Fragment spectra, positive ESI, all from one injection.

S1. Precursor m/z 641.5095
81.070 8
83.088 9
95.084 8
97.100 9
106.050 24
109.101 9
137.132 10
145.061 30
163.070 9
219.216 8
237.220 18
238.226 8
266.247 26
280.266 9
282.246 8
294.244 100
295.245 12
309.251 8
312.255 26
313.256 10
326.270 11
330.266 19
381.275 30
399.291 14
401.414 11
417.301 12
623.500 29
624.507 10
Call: Ion C36H69N2O7+, likely [M+H]+ of C36H68N2O7; structure open. Class: Carboxylic acids and derivatives. Confidence 0.96. RT = 7.8 min.
Peak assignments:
  624.507: C36H68N2O6+•
  623.500: C36H67N2O6+
  401.414: C29H53+
  381.275: C21H37N2O4+
  330.266: C18H36NO4+
  326.270: C19H36NO3+
  312.255: C18H34NO3+
  294.244: C18H32NO2+
  266.247: C17H32NO+
  145.061: C5H9N2O3+
  137.132: C10H17+
  109.101: C8H13+
  106.050: C3H8NO3+
  81.070: C6H9+
Chance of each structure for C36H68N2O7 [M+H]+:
  Topostin D (D640), CCCCCCCCCCCCCC(CC(=O)NCC(=O)NC(CO)C(=O)O)OC(=O)CCCCCCCCCCCC(C)C (0.14)
  CC(C)CCCCCCCCCCCC(=O)OC(CCCCCCCCCCC(C)C)CC(=O)NCC(=O)NC(CO)C(=O)O (0.14)
  NAGlySer 15:0/16:0, CCCCCCCCCCCCCCC(=O)OC(CCCCCCCC)CCCCCCC(=O)NCC(=O)NC(CO)C(=O)O (0.04)
  none of these (0.68)

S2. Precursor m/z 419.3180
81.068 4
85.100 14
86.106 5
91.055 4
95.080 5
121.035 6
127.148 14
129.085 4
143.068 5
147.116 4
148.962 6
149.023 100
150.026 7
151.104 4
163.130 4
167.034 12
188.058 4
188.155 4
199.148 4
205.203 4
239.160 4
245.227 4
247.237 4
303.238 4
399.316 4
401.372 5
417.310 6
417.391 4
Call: The ion is C26H43O4+. A better scan would help confirm this. RT = 7.9 min

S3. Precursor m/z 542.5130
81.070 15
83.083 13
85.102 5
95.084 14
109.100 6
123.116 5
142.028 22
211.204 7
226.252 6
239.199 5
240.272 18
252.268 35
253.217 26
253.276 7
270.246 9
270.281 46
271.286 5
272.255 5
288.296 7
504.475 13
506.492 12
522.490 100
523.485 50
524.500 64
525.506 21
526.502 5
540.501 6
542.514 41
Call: The ion is C33H68NO4+. A better scan would help confirm this. RT = 8.1 min

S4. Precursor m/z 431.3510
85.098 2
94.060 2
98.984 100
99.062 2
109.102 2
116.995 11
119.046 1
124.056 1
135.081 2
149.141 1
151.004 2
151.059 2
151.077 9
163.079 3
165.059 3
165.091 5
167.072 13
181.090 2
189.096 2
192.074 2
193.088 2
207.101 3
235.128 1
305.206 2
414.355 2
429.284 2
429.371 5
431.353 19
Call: Best ion formula, uncertain: C28H47O3+. A better scan would help confirm this. Much of the strong signal is not assigned to this ion. RT = 8.1 min

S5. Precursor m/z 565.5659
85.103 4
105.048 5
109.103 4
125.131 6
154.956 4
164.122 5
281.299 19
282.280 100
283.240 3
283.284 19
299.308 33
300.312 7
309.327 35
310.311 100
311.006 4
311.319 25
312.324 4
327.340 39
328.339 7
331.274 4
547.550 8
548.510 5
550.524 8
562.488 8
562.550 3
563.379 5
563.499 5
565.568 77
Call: [M+H]+ of C36H72N2O2; probably N-[2-(hexadecanoylamino)ethyl]octadecanamide, CCCCCCCCCCCCCCCCCC(=O)NCCNC(=O)CCCCCCCCCCCCCCC or a near isomer. Confidence 0.71. RT = 8.1 min.
Peak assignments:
  565.568: C36H73N2O2+ (precursor)
  327.340: C20H43N2O+
  310.311: C20H40NO+
  309.327: C20H41N2+
  299.308: C18H39N2O+
  282.280: C18H36NO+
Chance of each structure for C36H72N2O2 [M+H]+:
  N-[2-(hexadecanoylamino)ethyl]octadecanamide, CCCCCCCCCCCCCCCCCC(=O)NCCNC(=O)CCCCCCCCCCCCCCC (0.71)
  none of these (0.29)

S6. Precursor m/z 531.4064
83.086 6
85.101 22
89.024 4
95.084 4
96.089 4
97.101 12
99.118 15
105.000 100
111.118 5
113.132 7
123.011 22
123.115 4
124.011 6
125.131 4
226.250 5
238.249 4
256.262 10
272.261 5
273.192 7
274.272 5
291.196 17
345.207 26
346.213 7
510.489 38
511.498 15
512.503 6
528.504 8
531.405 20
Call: The ion is C30H59O5S+. A better scan would help confirm this. RT = 8.1 min

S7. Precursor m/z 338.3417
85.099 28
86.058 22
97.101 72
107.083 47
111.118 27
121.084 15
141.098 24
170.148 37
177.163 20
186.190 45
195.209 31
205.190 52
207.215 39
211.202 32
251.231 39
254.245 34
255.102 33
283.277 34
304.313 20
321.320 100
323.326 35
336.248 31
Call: Fragments with one fitting formula: 111.118 C8H15+, 97.101 C7H13+. Formula: undetermined. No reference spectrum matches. RT = 8.1 min

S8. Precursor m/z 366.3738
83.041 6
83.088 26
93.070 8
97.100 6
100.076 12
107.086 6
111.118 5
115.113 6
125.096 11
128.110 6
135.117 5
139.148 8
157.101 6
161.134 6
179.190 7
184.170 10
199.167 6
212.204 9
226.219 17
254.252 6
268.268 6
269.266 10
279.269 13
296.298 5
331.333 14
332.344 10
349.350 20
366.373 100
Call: Best ion formula, uncertain: C24H48NO+. RT = 8.1 min

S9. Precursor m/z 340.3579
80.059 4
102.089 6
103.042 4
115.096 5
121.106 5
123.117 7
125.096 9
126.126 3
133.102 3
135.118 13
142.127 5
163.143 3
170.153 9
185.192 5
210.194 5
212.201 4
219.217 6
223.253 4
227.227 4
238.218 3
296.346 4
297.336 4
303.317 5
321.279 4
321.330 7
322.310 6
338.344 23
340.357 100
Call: Best ion formula, uncertain: C22H46NO+. RT = 8.2 min

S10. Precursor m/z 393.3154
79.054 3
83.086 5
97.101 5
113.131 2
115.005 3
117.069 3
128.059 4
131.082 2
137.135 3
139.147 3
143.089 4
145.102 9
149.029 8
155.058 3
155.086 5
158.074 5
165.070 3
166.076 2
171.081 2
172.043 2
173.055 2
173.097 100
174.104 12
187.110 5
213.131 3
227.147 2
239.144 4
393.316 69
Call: Ion C28H41O+, likely [M+H]+ of C28H40O; structure open. Confidence 0.83. RT = 8.2 min.
Peak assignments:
  393.316: C28H41O+ (precursor)
  174.104: C12H14O+•
  173.097: C12H13O+
  155.086: C12H11+
  145.102: C11H13+
  97.101: C7H13+
  83.086: C6H11+
Chance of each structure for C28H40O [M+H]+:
  ergosta-4,6,8,22-tetraen-3-one, CC(C)C(C)C=CC(C)C1CCC2C3=C(CCC21C)C1(C)CCC(=O)C=C1C=C3 (0.30)
  Cc1c2c(cc3c1CCC1(C)C3CCC1C(C)C=CC(C)C(C)C)CCC(=O)C2 (in silico) (0.03)
  none of these (0.67)

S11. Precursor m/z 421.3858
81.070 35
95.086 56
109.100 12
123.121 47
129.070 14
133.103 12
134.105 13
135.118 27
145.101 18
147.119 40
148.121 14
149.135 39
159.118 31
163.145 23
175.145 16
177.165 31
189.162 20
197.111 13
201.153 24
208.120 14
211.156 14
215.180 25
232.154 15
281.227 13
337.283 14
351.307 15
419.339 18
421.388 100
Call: Fragments with one fitting formula: 159.118 C12H15+, 145.101 C11H13+, 135.118 C10H15+, 129.070 C10H9+, 95.086 C7H11+, 81.070 C6H9+. Formula: undetermined. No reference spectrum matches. RT = 8.2 min

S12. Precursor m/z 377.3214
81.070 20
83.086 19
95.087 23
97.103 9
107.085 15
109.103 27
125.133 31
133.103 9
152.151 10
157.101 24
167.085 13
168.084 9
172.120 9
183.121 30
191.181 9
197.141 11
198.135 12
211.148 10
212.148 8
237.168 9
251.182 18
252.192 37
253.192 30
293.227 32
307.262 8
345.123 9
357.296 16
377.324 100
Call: Ion C28H41+, likely [M+H-2H2O]+ of C28H44O2; structure open. RT = 8.3 min

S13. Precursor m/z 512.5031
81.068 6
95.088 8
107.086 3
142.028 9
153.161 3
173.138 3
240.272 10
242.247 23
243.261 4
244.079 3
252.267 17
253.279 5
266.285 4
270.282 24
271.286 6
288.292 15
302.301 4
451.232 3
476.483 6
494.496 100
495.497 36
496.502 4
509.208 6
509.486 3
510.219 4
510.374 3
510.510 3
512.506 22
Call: Tentatively the lipid Cer 32:0;O2 (C32H65NO3, [M+H]+). A better scan would help confirm this. Confidence 0.59. RT = 8.4 min.
Peak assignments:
  512.506: C32H66NO3+ (precursor)
  494.496: C32H64NO2+
  476.483: C32H62NO+
  288.292: C17H38NO2+

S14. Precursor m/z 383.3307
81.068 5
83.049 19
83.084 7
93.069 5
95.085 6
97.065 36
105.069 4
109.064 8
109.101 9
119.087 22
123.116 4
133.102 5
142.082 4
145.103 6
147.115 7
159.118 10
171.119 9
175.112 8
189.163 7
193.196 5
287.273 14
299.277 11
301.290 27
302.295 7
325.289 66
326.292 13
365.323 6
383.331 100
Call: Ion C27H43O+, likely [M+H]+ of C27H42O; structure open. Confidence 0.87. RT = 8.4 min.
Peak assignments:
  383.331: C27H43O+ (precursor)
  365.323: C27H41+
  325.289: C24H37+
  301.290: C22H37+
  287.273: C21H35+
  193.196: C14H25+
  175.112: C12H15O+
  159.118: C12H15+
  133.102: C10H13+
  119.087: C9H11+
  109.101: C8H13+
  105.069: C8H9+
  97.065: C6H9O+
  95.085: C7H11+
  83.049: C5H7O+
Chance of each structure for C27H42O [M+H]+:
  Cholest-4,6-Dien-3-One, CC(C)CCCC(C)C1CCC2C3C=CC4=CC(=O)CCC4(C)C3CCC12C (0.30)
  none of these (0.70)

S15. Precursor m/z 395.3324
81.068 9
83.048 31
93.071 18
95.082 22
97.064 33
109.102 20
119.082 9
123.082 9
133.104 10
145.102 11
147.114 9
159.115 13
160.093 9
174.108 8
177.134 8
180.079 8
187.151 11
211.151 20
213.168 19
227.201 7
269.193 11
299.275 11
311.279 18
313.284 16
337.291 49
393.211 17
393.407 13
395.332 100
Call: The ion is C28H43O+. A better scan would help confirm this. RT = 8.4 min

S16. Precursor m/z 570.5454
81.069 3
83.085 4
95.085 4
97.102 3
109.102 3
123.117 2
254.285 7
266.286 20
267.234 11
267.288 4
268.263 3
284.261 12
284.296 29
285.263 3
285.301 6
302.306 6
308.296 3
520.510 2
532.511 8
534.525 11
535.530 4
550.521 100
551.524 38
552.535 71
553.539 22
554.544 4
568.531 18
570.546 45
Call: The ion is C35H72NO4+. RT = 8.5 min

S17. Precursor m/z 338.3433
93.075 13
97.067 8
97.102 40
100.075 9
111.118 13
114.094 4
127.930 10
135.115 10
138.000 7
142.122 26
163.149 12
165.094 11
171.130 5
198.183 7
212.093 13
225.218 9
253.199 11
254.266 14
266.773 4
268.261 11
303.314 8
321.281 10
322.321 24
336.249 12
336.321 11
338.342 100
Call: Ion C22H44NO+, likely [M+H]+ of C22H43NO; structure open. RT = 8.5 min

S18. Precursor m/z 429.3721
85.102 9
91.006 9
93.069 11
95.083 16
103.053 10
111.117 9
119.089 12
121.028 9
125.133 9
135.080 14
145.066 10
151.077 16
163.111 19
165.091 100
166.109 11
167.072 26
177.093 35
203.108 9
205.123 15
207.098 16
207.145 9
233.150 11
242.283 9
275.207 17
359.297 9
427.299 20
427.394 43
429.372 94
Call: Best ion formula, uncertain: C29H49O2+. RT = 8.5 min

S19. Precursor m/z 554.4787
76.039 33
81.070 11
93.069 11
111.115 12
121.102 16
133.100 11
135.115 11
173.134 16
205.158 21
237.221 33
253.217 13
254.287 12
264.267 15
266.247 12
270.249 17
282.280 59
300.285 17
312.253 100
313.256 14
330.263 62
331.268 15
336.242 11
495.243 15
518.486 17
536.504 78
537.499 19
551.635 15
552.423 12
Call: Best ion formula, uncertain: C33H64NO5+. RT = 8.6 min

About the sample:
Sample origin: Homo sapiens
Acquired on: maXis
Study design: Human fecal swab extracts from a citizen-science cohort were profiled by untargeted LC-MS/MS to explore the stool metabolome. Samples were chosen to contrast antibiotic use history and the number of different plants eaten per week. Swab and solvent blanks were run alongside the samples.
Extract: 90% ethanol
Material: feces (swab extract)
Study: AMG 500 09202016
